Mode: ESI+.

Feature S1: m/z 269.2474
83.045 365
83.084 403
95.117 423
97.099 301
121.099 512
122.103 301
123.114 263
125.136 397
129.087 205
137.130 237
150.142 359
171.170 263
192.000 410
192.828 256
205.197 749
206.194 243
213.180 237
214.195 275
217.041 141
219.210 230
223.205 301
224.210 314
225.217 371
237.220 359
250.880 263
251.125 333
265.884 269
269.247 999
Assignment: Best ion formula, uncertain: C17H33O2+. Some main peaks are unassigned, so the spectrum may be mixed. RT = 8.4 min

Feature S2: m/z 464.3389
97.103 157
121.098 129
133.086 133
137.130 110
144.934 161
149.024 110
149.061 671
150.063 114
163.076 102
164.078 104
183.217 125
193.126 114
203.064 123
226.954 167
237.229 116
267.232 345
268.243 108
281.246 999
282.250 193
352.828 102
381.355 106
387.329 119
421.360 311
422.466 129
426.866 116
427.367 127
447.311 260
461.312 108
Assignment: Best ion formula, uncertain: C27H46NO5+. RT = 8.7 min

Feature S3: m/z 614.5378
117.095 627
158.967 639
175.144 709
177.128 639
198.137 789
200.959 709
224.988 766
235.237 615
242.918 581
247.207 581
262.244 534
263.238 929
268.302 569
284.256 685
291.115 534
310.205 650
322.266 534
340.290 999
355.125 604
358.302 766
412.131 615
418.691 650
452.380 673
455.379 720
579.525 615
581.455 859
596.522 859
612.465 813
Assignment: Best ion formula, uncertain: C36H72NO6+. This scan alone may not settle the call. Some main peaks are unassigned, so the spectrum may be mixed. RT = 8.7 min

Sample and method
Organism or sample type: Homo sapiens
Acquired on: maXis
Material: skin swab, Face
Method: C18 positive ESI, maXis Q-TOF
Time: week 8
Treatment: personal products resumed
Clinical group: healthy
Study: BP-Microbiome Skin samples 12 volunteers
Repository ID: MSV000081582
